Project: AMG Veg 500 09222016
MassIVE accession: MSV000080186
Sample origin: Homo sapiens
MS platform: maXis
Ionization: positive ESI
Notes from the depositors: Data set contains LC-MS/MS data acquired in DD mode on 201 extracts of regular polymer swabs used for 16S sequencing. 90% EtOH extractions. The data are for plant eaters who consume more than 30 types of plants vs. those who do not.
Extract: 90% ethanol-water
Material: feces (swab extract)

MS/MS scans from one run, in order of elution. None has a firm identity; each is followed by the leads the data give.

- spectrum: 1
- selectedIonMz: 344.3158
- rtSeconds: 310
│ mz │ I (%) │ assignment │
│ 79.0559 │ 4 │  │
│ 83.0861 │ 4 │ C6H11+ │
│ 88.0749 │ 20 │ C4H10NO+ │
│ 89.0760 │ 5 │  │
│ 97.1042 │ 5 │  │
│ 98.0621 │ 5 │  │
│ 207.1275 │ 5 │  │
│ 252.2672 │ 13 │ C17H34N+ │
│ 254.2504 │ 4 │  │
│ 265.2576 │ 7 │  │
│ 270.2823 │ 11 │  │
│ 282.2806 │ 29 │  │
│ 300.2893 │ 100 │ C18H38NO2+ │
│ 301.2924 │ 16 │  │
│ 326.3094 │ 10 │  │
│ 327.2012 │ 5 │  │
│ 344.3143 │ 62 │ precursor │
$$$$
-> Composition C20H42NO3+; not identified further. A better scan would help confirm this. (p = 0.91)

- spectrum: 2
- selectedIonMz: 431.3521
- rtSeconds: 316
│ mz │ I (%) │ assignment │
│ 123.0815 │ 6 │  │
│ 151.0755 │ 100 │ C9H11O2+ │
│ 152.0770 │ 9 │  │
│ 191.1062 │ 10 │ C12H15O2+ │
│ 203.1071 │ 4 │ C13H15O2+ │
│ 205.1225 │ 6 │ C13H17O2+ │
│ 221.1178 │ 16 │  │
│ 413.3405 │ 8 │ C28H45O2+ │
│ 431.3510 │ 58 │ precursor │
$$$$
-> C28H47O3+; most likely C28H46O3 as [M+H]+. No structure assigned. Class: Prenol lipids. (p = 0.83).
Chance of each structure for C28H46O3 [M+H]+: 8% Cc1c(O)cc2c(c1C)OC(C)(C(=O)CCC(C)CCCC(C)CCCC(C)C)CC2 (in silico); 4% Cc1c(O)cc2c(c1C)OC(C)(CCCC(C)CCCC(C)CCCC(C)C)CC2=O; 88% something else

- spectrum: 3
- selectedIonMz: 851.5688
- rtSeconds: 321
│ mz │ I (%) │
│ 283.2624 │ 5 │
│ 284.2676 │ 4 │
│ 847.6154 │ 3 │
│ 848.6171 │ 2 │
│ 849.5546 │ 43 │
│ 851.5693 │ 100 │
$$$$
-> Ion formula probably C42H84NaO15+. Another ion of the same compound would help confirm this.

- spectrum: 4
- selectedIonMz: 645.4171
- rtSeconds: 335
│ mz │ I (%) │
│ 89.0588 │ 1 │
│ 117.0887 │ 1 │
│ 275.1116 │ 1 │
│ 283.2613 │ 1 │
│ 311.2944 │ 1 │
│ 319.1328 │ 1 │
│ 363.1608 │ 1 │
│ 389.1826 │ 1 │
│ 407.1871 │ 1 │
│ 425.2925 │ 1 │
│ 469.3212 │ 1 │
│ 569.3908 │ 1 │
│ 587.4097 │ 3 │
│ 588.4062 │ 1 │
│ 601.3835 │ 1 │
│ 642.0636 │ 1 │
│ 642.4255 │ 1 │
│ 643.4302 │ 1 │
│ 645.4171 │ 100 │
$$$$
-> Composition C32H62NaO11+; not identified further. A better scan would help confirm this.

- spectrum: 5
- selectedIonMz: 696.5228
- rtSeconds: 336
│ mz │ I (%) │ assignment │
│ 89.0595 │ 5 │ C4H9O2+ │
│ 143.1056 │ 9 │ C8H15O2+ │
│ 227.1986 │ 10 │  │
│ 309.2781 │ 100 │ C20H37O2+ │
│ 310.2806 │ 22 │  │
│ 679.4988 │ 9 │ C36H71O11+ │
│ 696.5233 │ 16 │ precursor │
$$$$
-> [M+NH4]+ of C36H70O11; a weak lead is CCCCCCCCC=CCCCCCCCC(=O)OCCOCCOCCOCCOCCOCCOCCOCCOCCO or something close to it. (p = 0.54).
Chance of each structure for C36H70O11 [M+NH4]+: 54% CCCCCCCCC=CCCCCCCCC(=O)OCCOCCOCCOCCOCCOCCOCCOCCOCCO; 46% something else

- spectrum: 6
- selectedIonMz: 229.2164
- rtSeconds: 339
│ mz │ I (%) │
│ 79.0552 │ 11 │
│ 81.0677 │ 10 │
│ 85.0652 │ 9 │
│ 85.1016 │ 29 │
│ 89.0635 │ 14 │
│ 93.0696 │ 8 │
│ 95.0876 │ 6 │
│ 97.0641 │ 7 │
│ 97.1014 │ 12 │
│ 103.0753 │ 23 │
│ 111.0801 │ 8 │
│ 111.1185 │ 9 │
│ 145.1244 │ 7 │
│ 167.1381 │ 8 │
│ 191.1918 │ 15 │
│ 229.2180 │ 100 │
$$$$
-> Fragments with one fitting formula: 103.0753 C5H11O2+, 97.1014 C7H13+, 85.1016 C6H13+, 85.0652 C5H9O+. No confident formula. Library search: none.

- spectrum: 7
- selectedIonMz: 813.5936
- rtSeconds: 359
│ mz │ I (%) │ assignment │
│ 89.0592 │ 8 │ C4H9O2+ │
│ 133.0857 │ 10 │ C6H13O3+ │
│ 177.1112 │ 6 │ C8H17O4+ │
│ 311.2940 │ 100 │ C20H39O2+ │
│ 312.2973 │ 20 │  │
$$$$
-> [M+H]+ of C42H84O14; a weak lead is CCCCCCCCCCCCCCCCCC(=O)OCCOCCOCCOCCOCCOCCOCCOCCOCCOCCOCCOCCO or something close to it. Class: Fatty Acyls. (p = 0.68).
Chance of each structure for C42H84O14 [M+H]+: 68% CCCCCCCCCCCCCCCCCC(=O)OCCOCCOCCOCCOCCOCCOCCOCCOCCOCCOCCOCCO; 32% something else

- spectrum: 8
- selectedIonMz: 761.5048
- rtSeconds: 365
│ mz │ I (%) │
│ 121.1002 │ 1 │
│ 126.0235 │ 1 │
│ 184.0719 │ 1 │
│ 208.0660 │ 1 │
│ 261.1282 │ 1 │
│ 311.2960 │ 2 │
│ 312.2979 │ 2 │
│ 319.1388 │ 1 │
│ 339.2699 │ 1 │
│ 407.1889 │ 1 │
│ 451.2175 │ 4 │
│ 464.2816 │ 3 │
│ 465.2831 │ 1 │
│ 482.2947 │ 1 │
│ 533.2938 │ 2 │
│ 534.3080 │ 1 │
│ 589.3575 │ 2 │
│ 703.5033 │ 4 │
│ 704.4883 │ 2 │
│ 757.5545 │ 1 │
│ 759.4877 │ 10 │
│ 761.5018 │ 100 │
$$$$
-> Ion formula probably C38H74NaO13+. A better scan would help confirm this.

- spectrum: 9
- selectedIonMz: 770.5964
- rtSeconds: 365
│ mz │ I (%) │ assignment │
│ 89.0596 │ 11 │ C4H9O2+ │
│ 133.0849 │ 8 │ C6H13O3+ │
│ 143.1064 │ 8 │ C8H15O2+ │
│ 171.1390 │ 6 │  │
│ 177.1128 │ 8 │  │
│ 227.2024 │ 7 │  │
│ 255.2318 │ 7 │ C16H31O2+ │
│ 311.2949 │ 100 │ C20H39O2+ │
│ 312.2991 │ 23 │  │
│ 443.3714 │ 5 │  │
│ 725.5404 │ 7 │ C38H77O12+ │
│ 726.5468 │ 5 │  │
│ 770.5996 │ 86 │ precursor │
$$$$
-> [M+NH4]+ of C40H80O12; a weak lead is CCCCCCCCCCCCCCCCCC(=O)OCCOCCOCCOCCOCCOCCOCCOCCOCCOCCOCC or something close to it. (p = 0.58).
Chance of each structure for C40H80O12 [M+NH4]+: 58% CCCCCCCCCCCCCCCCCC(=O)OCCOCCOCCOCCOCCOCCOCCOCCOCCOCCOCC; 42% something else

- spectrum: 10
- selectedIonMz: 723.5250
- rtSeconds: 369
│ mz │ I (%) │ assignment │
│ 171.1376 │ 100 │ C10H19O2+ │
│ 172.1412 │ 13 │  │
│ 227.2002 │ 96 │ C14H27O2+ │
│ 228.2031 │ 13 │  │
│ 311.2941 │ 40 │ C20H39O2+ │
│ 312.2974 │ 8 │  │
│ 681.5125 │ 4 │ C36H73O11+ │
│ 719.4697 │ 14 │  │
│ 720.4748 │ 34 │  │
│ 721.4725 │ 13 │  │
$$$$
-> [M+H]+ of C38H74O12; a weak lead is CCCCCCCCCCCC(=O)OCCOCCOCCOCCOCCOCCOCCOCCOCCOC(=O)CCCCCCC or something close to it. (p = 0.67).
Chance of each structure for C38H74O12 [M+H]+: 67% CCCCCCCCCCCC(=O)OCCOCCOCCOCCOCCOCCOCCOCCOCCOC(=O)CCCCCCC; 33% something else

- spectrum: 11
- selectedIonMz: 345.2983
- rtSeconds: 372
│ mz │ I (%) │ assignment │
│ 85.1010 │ 7 │ C6H13+ │
│ 239.2374 │ 7 │ C16H31O+ │
│ 283.2627 │ 100 │ C18H35O2+ │
│ 284.2654 │ 14 │  │
$$$$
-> Likely 2-(2-hydroxyethoxy)ethyl hexadecanoate, CCCCCCCCCCCCCCCC(=O)OCCOCCO or a close isomer (C20H40O4, [M+H]+). Class: Fatty Acyls. (p = 0.79).
Chance of each structure for C20H40O4 [M+H]+: 79% 2-(2-hydroxyethoxy)ethyl hexadecanoate, CCCCCCCCCCCCCCCC(=O)OCCOCCO; 21% something else

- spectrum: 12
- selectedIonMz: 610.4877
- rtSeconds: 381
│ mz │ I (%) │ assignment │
│ 133.0854 │ 5 │  │
│ 311.2936 │ 100 │ C20H39O2+ │
│ 312.2971 │ 20 │  │
│ 593.4623 │ 9 │ C32H65O9+ │
│ 610.4866 │ 7 │ precursor │
$$$$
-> [M+NH4]+ of C32H64O9; a weak lead is CCCCCCCCCCCCCCCCCC(=O)OCCOCCOCCOCCOCCOCCOCCO or something close to it. (p = 0.58).
Chance of each structure for C32H64O9 [M+NH4]+: 58% CCCCCCCCCCCCCCCCCC(=O)OCCOCCOCCOCCOCCOCCOCCO; 42% something else

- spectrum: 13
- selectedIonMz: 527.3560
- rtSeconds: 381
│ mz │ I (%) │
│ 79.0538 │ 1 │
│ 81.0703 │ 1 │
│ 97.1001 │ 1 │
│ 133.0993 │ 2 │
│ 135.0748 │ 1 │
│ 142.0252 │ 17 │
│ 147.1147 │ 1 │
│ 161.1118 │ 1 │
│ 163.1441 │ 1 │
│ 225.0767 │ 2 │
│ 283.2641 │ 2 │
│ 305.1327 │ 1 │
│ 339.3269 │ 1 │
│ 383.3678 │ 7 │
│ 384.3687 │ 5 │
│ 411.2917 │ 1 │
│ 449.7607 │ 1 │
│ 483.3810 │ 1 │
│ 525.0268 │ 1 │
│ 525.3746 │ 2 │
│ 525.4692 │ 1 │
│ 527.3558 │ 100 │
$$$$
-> Fragments with one fitting formula: 163.1441 C7H19N2O2+, 81.0703 C6H9+, 79.0538 C6H7+. No confident formula. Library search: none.

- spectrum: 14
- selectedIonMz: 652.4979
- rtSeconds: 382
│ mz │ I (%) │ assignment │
│ 171.1371 │ 88 │ C10H19O2+ │
│ 172.1402 │ 11 │  │
│ 199.1677 │ 34 │  │
│ 227.2000 │ 100 │ C14H27O2+ │
│ 228.2035 │ 15 │  │
│ 311.2936 │ 6 │ C20H39O2+ │
│ 652.4983 │ 32 │ precursor │
$$$$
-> [M+NH4]+ of C34H66O10; a weak lead is CCCCCCCCCCCC(=O)OCCOCCOCCOCCOCCOCCOCCOC(=O)CCCCCCC or something close to it. Class: Fatty Acyls. (p = 0.51).
Chance of each structure for C34H66O10 [M+NH4]+: 51% CCCCCCCCCCCC(=O)OCCOCCOCCOCCOCCOCCOCCOC(=O)CCCCCCC; 21% CCCCCCCCCCCC(=O)OCCOCCOCCOCCOCCOCCOCCOC(=O)C(CC)CCCC; 28% something else

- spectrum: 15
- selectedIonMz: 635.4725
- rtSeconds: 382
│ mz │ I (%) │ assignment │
│ 171.1370 │ 100 │ C10H19O2+ │
│ 172.1399 │ 11 │  │
│ 199.1684 │ 28 │ C12H23O2+ │
│ 227.1998 │ 95 │ C14H27O2+ │
│ 228.2034 │ 15 │  │
│ 311.2944 │ 4 │ C20H39O2+ │
$$$$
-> [M+H]+ of C34H66O10; a weak lead is CCCCCCCCCCCC(=O)OCCOCCOCCOCCOCCOCCOCCOC(=O)CCCCCCC or something close to it. (p = 0.69).
Chance of each structure for C34H66O10 [M+H]+: 69% CCCCCCCCCCCC(=O)OCCOCCOCCOCCOCCOCCOCCOC(=O)CCCCCCC; 31% something else

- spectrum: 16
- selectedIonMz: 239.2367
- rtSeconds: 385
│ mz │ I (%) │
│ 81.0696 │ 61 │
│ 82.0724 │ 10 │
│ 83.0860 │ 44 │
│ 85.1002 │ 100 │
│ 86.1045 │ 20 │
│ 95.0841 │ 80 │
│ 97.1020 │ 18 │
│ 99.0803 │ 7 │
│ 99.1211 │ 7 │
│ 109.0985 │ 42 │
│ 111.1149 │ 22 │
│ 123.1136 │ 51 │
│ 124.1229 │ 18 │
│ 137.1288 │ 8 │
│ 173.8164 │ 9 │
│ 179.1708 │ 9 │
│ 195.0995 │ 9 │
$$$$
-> Composition C16H31O+; not identified further. A better scan would help confirm this.

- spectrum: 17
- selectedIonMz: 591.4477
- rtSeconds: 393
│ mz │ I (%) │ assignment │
│ 171.1380 │ 83 │ C10H19O2+ │
│ 172.1423 │ 10 │  │
│ 227.2004 │ 100 │ C14H27O2+ │
│ 228.2050 │ 12 │  │
$$$$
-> Likely CCCCCCCCCCCC(=O)OCCOCCOCCOCCOCCOCCOC(=O)CCCCCCC or a close isomer (C32H62O9, [M+H]+). (p = 0.73).
Chance of each structure for C32H62O9 [M+H]+: 73% CCCCCCCCCCCC(=O)OCCOCCOCCOCCOCCOCCOC(=O)CCCCCCC; 3% CCCCCCCCCCCC(=O)OCCOCCOCCOCCOCCOCCOC(=O)C(CC)CCCC; 24% something else

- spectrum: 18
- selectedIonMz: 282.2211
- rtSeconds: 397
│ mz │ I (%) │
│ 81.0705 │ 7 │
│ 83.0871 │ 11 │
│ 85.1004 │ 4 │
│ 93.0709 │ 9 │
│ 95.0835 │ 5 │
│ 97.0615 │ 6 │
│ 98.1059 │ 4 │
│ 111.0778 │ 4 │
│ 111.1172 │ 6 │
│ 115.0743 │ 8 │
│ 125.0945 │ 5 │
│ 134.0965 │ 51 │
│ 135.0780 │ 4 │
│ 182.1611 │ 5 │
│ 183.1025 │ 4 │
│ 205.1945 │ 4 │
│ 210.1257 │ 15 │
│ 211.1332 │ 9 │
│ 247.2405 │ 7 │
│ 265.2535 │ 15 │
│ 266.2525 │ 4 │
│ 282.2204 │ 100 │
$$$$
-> [M+H]+ of C20H27N; a weak lead is DBDPA, CC(C)(C)c1ccc(Nc2ccc(C(C)(C)C)cc2)cc1 or something close to it.

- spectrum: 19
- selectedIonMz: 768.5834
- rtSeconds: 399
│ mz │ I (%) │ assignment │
│ 199.1692 │ 96 │ C12H23O2+ │
│ 200.1732 │ 11 │  │
│ 227.2005 │ 100 │ C14H27O2+ │
│ 228.2034 │ 13 │  │
│ 768.5840 │ 56 │ precursor │
$$$$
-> Likely CCCCCCCCCCCC(=O)OCCOCCOCCOCCOCCOCCOCCOCCOCCOC(=O)CCCCCCCCC or a close isomer (C40H78O12, [M+NH4]+). (p = 0.79).
Chance of each structure for C40H78O12 [M+NH4]+: 79% CCCCCCCCCCCC(=O)OCCOCCOCCOCCOCCOCCOCCOCCOCCOC(=O)CCCCCCCCC; 21% something else

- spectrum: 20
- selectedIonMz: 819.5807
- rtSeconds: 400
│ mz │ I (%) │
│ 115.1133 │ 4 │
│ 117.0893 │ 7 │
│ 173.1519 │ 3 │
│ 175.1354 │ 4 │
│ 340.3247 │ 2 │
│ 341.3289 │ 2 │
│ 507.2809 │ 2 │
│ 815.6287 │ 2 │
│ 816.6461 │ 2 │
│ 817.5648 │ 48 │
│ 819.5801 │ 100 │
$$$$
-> Ion formula probably C42H84NaO13+. Another ion of the same compound would help confirm this.

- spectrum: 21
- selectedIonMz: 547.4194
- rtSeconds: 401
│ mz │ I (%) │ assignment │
│ 171.1380 │ 87 │ C10H19O2+ │
│ 172.1399 │ 12 │  │
│ 199.1680 │ 16 │ C12H23O2+ │
│ 227.2003 │ 100 │ C14H27O2+ │
│ 228.2021 │ 14 │  │
$$$$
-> [M+H]+ of C30H58O8; a weak lead is CCCCCCCCCCCC(=O)OCCOCCOCCOCCOCCOC(=O)CCCCCCC or something close to it. (p = 0.70).
Chance of each structure for C30H58O8 [M+H]+: 70% CCCCCCCCCCCC(=O)OCCOCCOCCOCCOCCOC(=O)CCCCCCC; 8% CCCCCCCCCCCC(=O)OCCOCCOCCOCCOCCOC(=O)C(CC)CCCC; 22% something else

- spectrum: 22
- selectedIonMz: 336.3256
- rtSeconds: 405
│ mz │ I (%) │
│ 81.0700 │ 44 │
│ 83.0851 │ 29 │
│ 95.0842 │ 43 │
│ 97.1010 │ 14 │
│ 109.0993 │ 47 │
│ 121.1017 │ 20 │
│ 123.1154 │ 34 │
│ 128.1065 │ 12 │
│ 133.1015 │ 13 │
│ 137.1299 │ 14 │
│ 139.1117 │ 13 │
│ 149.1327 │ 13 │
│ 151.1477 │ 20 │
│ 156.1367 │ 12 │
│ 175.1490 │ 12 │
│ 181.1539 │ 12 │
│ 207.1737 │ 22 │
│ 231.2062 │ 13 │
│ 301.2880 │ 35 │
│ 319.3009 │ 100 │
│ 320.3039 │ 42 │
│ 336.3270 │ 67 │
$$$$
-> Composition C22H42NO+; not identified further.
